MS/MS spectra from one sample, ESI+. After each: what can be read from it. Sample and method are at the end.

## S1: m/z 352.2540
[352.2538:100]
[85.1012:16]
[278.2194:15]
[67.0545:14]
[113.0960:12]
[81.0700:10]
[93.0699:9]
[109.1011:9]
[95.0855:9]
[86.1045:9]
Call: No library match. No formula scored well. By mass alone: 113.0960 C7H13O+, 109.1011 C8H13+, 95.0855 C7H11+, 93.0699 C7H9+, 85.1012 C6H13+, 81.0700 C6H9+, 67.0545 C5H7+. Eluted at 6.7 min.

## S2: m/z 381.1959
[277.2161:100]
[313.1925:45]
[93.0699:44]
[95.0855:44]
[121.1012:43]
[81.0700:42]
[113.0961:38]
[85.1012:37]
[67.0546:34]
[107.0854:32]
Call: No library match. No formula scored well. By mass alone: 113.0961 C7H13O+, 107.0854 C8H11+, 95.0855 C7H11+, 93.0699 C7H9+, 85.1012 C6H13+, 81.0700 C6H9+, 67.0546 C5H7+. Eluted at 6.7 min.

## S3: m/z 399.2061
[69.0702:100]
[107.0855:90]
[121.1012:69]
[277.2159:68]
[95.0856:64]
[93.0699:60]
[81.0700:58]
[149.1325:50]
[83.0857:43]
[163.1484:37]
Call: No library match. Ranked ion formulas (unconfirmed): C22H33NaO3P+ 0.13. By mass alone: 163.1484 C12H19+, 149.1325 C11H17+, 107.0855 C8H11+, 95.0856 C7H11+, 93.0699 C7H9+, 83.0857 C6H11+, 81.0700 C6H9+, 69.0702 C5H9+. Eluted at 6.7 min.

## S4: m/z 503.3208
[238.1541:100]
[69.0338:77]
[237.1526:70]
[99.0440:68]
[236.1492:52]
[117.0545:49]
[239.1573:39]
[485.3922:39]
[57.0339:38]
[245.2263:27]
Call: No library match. No formula scored well. By mass alone: 117.0545 C5H9O3+, 99.0440 C5H7O2+, 69.0338 C4H5O+, 57.0339 C3H5O+. Eluted at 6.8 min.

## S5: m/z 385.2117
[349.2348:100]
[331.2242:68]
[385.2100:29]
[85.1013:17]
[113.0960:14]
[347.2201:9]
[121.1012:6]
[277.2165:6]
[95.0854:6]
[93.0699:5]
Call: C19H35ClNaO4+; most likely C19H35ClO4 as [M+Na]+. No structure assigned. A better scan would help confirm this. Eluted at 6.8 min.
Assigned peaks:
- 385.2100 precursor
- 349.2348 C19H34NaO4+
- 277.2165 C18H29O2+
- 113.0960 C7H13O+
- 95.0854 C7H11+
- 93.0699 C7H9+
- 85.1013 C6H13+

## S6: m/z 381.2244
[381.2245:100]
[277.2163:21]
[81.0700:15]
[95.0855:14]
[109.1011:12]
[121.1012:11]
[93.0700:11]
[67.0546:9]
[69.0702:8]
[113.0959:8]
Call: Tentative composition C19H34NaO6+. Another ion of the same compound would help confirm this. Eluted at 6.8 min.
Assigned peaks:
- 381.2245 precursor
- 277.2163 C18H29O2+
- 113.0959 C7H13O+
- 109.1011 C8H13+
- 95.0855 C7H11+
- 93.0700 C7H9+
- 81.0700 C6H9+
- 69.0702 C5H9+
- 67.0546 C5H7+

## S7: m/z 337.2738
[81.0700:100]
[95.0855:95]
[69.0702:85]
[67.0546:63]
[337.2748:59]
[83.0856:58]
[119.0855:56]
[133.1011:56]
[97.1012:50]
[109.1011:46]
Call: A weak lead: MG 18:2, C21H38O4, [M+H-H2O]+. Eluted at 6.9 min.
Assigned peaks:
- 337.2748 precursor
- 119.0855 C9H11+
- 109.1011 C8H13+
- 97.1012 C7H13+
- 95.0855 C7H11+
- 83.0856 C6H11+
- 81.0700 C6H9+
- 69.0702 C5H9+
- 67.0546 C5H7+

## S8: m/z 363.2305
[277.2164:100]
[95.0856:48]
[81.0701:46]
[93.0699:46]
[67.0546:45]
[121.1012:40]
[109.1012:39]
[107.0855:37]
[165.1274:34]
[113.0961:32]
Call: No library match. No formula scored well. By mass alone: 165.1274 C11H17O+, 113.0961 C7H13O+, 109.1012 C8H13+, 107.0855 C8H11+, 95.0856 C7H11+, 93.0699 C7H9+, 81.0701 C6H9+, 67.0546 C5H7+. Eluted at 6.9 min.

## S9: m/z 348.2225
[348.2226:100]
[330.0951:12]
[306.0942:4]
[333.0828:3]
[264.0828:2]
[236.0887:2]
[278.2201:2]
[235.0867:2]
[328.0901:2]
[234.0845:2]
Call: Tentative composition C19H32NaO4+. The selected precursor is its M+1 isotope peak. Eluted at 6.9 min.

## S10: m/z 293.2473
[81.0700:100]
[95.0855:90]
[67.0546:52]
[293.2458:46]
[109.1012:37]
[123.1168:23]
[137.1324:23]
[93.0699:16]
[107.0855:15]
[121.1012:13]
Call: A weak lead: FA 18:3 methyl ester, C19H32O2, [M+H]+. Eluted at 6.9 min.
Assigned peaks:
- 293.2458 precursor
- 137.1324 C10H17+
- 109.1012 C8H13+
- 107.0855 C8H11+
- 95.0855 C7H11+
- 93.0699 C7H9+
- 81.0700 C6H9+
- 67.0546 C5H7+

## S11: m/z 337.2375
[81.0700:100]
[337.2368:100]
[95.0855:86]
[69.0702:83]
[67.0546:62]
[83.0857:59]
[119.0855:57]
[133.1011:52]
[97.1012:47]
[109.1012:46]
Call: The ion is C20H33O4+. A better scan would help confirm this. Eluted at 6.9 min.
Assigned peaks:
- 337.2368 precursor
- 119.0855 C9H11+
- 109.1012 C8H13+
- 97.1012 C7H13+
- 95.0855 C7H11+
- 83.0857 C6H11+
- 81.0700 C6H9+
- 69.0702 C5H9+
- 67.0546 C5H7+

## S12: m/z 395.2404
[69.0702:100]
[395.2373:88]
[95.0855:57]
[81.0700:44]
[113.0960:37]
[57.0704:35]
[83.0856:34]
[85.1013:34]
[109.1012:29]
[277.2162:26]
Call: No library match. Ranked ion formulas (unconfirmed): C20H36NaO6+ 0.10. By mass alone: 113.0960 C7H13O+, 109.1012 C8H13+, 95.0855 C7H11+, 85.1013 C6H13+, 83.0856 C6H11+, 81.0700 C6H9+, 69.0702 C5H9+. Eluted at 6.9 min.

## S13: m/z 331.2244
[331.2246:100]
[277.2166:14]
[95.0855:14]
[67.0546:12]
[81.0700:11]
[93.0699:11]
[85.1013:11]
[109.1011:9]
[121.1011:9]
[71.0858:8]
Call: A weak lead: FA 18:3;O methyl ester, C19H32O3, [M+Na]+. Another ion of the same compound would help confirm this. Eluted at 6.9 min.
Assigned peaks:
- 331.2246 precursor
- 277.2166 C18H29O2+
- 109.1011 C8H13+
- 95.0855 C7H11+
- 93.0699 C7H9+
- 85.1013 C6H13+
- 81.0700 C6H9+
- 71.0858 C5H11+
- 67.0546 C5H7+

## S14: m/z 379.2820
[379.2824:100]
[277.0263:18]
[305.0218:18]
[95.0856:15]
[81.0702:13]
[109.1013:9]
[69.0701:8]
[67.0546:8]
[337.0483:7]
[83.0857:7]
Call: The ion is C21H40NaO4+. Likely class: Glycerolipids. Another ion of the same compound would help confirm this. Eluted at 6.9 min.
Assigned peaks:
- 379.2824 precursor
- 109.1013 C8H13+
- 95.0856 C7H11+
- 83.0857 C6H11+
- 81.0702 C6H9+
- 69.0701 C5H9+
- 67.0546 C5H7+

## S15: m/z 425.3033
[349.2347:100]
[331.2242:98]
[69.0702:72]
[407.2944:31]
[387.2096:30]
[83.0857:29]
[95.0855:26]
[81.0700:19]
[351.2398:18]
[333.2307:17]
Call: Tentative composition C28H41O3+. A better scan would help confirm this. Eluted at 6.9 min.
Assigned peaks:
- 407.2944 C28H39O2+
- 95.0855 C7H11+
- 83.0857 C6H11+
- 81.0700 C6H9+
- 69.0702 C5H9+

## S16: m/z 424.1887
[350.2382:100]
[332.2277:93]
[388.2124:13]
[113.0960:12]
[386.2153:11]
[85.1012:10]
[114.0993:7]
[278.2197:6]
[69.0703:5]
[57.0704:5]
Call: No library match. No formula scored well. Precursor loses HCl to 388.2124. By mass alone: 113.0960 C7H13O+, 85.1012 C6H13+, 69.0703 C5H9+. Eluted at 6.9 min.

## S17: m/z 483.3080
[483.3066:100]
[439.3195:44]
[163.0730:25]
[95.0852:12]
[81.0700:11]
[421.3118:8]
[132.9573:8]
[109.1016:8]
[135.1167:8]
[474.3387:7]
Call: C28H44NaO5+; most likely C28H44O5 as [M+Na]+. No structure assigned. Eluted at 7.0 min.
Assigned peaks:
- 483.3066 precursor
- 163.0730 C8H12NaO2+
- 109.1016 C8H13+
- 95.0852 C7H11+
- 81.0700 C6H9+

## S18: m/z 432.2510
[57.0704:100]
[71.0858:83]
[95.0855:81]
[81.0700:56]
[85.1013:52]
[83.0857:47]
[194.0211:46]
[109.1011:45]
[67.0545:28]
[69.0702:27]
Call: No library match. No formula scored well. By mass alone: 109.1011 C8H13+, 95.0855 C7H11+, 85.1013 C6H13+, 83.0857 C6H11+, 81.0700 C6H9+, 71.0858 C5H11+, 69.0702 C5H9+, 67.0545 C5H7+. Eluted at 7.0 min.

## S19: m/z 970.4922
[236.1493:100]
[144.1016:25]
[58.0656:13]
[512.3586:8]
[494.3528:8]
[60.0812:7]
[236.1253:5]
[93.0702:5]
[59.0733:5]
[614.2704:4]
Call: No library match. No formula scored well. By mass alone: 144.1016 C7H14NO2+, 93.0702 C7H9+, 60.0812 C3H10N+. Eluted at 7.0 min.

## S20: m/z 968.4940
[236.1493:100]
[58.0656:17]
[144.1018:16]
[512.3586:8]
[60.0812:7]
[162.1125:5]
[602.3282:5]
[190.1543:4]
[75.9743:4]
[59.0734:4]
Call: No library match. No formula scored well. By mass alone: 162.1125 C7H16NO3+, 144.1018 C7H14NO2+, 60.0812 C3H10N+. Eluted at 7.0 min.

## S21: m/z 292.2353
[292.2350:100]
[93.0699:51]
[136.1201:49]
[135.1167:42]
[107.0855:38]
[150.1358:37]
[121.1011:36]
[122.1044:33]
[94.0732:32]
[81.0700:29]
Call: The ion is C19H31O2+. The selected precursor is its M+1 isotope peak. Eluted at 7.0 min.

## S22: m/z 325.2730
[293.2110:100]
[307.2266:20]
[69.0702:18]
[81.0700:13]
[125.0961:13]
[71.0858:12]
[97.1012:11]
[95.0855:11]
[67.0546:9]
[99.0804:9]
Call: The ion is C20H37O3+. Much of the strong signal is not assigned to this ion. Eluted at 7.0 min.

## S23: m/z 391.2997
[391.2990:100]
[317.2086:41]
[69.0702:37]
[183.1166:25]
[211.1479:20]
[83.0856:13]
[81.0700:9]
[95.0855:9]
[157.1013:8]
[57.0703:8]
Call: The ion is C28H39O+. Eluted at 7.0 min.
Assigned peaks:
- 391.2990 precursor
- 211.1479 C16H19+
- 183.1166 C14H15+
- 157.1013 C12H13+
- 95.0855 C7H11+
- 83.0856 C6H11+
- 81.0700 C6H9+
- 69.0702 C5H9+
- 57.0703 C4H9+

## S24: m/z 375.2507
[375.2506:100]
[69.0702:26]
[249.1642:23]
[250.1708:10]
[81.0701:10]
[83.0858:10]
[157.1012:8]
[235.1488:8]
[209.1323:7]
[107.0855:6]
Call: C21H36NaO4+; most likely C21H36O4 as [M+Na]+. No structure assigned. Another ion of the same compound would help confirm this. Eluted at 7.1 min.
Assigned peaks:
- 375.2506 precursor
- 157.1012 C12H13+
- 107.0855 C8H11+
- 83.0858 C6H11+
- 81.0701 C6H9+
- 69.0702 C5H9+

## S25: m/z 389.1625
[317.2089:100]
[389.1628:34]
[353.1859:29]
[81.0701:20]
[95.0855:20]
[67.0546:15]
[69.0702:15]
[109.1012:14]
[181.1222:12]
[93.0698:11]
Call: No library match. No formula scored well. Precursor loses HCl to 353.1859. By mass alone: 109.1012 C8H13+, 95.0855 C7H11+, 93.0698 C7H9+, 81.0701 C6H9+, 69.0702 C5H9+, 67.0546 C5H7+. Eluted at 7.1 min.

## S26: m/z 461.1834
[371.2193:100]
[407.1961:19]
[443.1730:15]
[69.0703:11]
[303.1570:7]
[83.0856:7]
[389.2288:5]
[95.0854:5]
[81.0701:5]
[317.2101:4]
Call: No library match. No formula scored well. Precursor loses H2O to 443.1730. By mass alone: 95.0854 C7H11+, 83.0856 C6H11+, 69.0703 C5H9+. Eluted at 7.1 min.

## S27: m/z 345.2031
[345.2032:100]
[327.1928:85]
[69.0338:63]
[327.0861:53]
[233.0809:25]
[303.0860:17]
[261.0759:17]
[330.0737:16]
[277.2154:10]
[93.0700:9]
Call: C19H30NaO4+; most likely C19H30O4 as [M+Na]+. No structure assigned. A better scan would help confirm this. Eluted at 7.1 min.
Assigned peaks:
- 345.2032 precursor
- 327.1928 C19H28NaO3+
- 277.2154 C18H29O2+
- 93.0700 C7H9+
- 69.0338 C4H5O+

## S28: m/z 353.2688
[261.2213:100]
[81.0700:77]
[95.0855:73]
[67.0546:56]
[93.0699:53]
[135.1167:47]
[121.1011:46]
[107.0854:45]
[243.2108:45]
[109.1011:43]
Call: A weak lead: MG 18:3, C21H36O4, [M+H]+. Eluted at 7.1 min.
Assigned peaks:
- 261.2213 C18H29O+
- 243.2108 C18H27+
- 109.1011 C8H13+
- 107.0854 C8H11+
- 95.0855 C7H11+
- 93.0699 C7H9+
- 81.0700 C6H9+
- 67.0546 C5H7+

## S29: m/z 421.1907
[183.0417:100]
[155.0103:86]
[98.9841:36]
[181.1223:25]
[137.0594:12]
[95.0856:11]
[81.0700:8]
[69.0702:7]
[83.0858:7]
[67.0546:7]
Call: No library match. Ranked ion formulas (unconfirmed): C19H35O6P2+ 0.17. By mass alone: 95.0856 C7H11+, 83.0858 C6H11+, 81.0700 C6H9+, 69.0702 C5H9+, 67.0546 C5H7+. Eluted at 7.1 min.

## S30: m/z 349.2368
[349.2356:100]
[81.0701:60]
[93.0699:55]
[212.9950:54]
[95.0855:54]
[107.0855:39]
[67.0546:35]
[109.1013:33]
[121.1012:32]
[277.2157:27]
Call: Tentative composition C21H33O4+. Eluted at 7.1 min.
Assigned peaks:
- 349.2356 precursor
- 277.2157 C18H29O2+
- 109.1013 C8H13+
- 107.0855 C8H11+
- 95.0855 C7H11+
- 93.0699 C7H9+
- 81.0701 C6H9+
- 67.0546 C5H7+

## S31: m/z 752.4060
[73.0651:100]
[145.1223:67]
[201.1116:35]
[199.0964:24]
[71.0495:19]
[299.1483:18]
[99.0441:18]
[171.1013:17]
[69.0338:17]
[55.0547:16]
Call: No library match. Ranked ion formulas (unconfirmed): C35H62NO16+ 0.68. If right, neutral C35H58O16, [M+NH4]+. Under C35H62NO16+: main product ions: 299.1483 C15H23O6+, 201.1116 C10H17O4+, 199.0964 C10H15O4+, 171.1013 C9H15O3+, 145.1223 C8H17O2+, 99.0441 C5H7O2+, 73.0651 C4H9O+, 71.0495 C4H7O+, 69.0338 C4H5O+, 55.0547 C4H7+. Eluted at 7.1 min.

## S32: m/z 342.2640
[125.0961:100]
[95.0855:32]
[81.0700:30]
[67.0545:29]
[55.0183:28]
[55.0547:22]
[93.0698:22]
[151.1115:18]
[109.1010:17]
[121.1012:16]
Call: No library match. Ranked ion formulas (unconfirmed): C19H36NO4+ 0.82. Under C19H36NO4+: fragment formulas: 151.1115 C10H15O+, 125.0961 C8H13O+, 109.1010 C8H13+, 95.0855 C7H11+, 93.0698 C7H9+, 81.0700 C6H9+, 67.0545 C5H7+, 55.0547 C4H7+, 55.0183 C3H3O+. Eluted at 7.2 min.

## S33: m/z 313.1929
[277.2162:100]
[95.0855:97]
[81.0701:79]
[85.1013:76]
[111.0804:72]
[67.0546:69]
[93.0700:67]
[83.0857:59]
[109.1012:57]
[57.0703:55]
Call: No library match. Ranked ion formulas (unconfirmed): C18H30ClO2+ 0.15. Precursor loses HCl to 277.2162. By mass alone: 111.0804 C7H11O+, 109.1012 C8H13+, 95.0855 C7H11+, 93.0700 C7H9+, 85.1013 C6H13+, 83.0857 C6H11+, 81.0701 C6H9+, 67.0546 C5H7+, 57.0703 C4H9+. Eluted at 7.2 min.

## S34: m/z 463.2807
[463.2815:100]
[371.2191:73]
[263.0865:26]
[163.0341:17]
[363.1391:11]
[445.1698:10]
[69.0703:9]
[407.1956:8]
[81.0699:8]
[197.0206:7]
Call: Tentative composition C28H40NaO4+. Another ion of the same compound would help confirm this. Eluted at 7.2 min.
Assigned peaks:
- 463.2815 precursor
- 371.2191 C21H32NaO4+
- 197.0206 C10H6NaO3+
- 81.0699 C6H9+
- 69.0703 C5H9+

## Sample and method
Source given for the study: environmental samples
MS platform: Q Exactive
Method: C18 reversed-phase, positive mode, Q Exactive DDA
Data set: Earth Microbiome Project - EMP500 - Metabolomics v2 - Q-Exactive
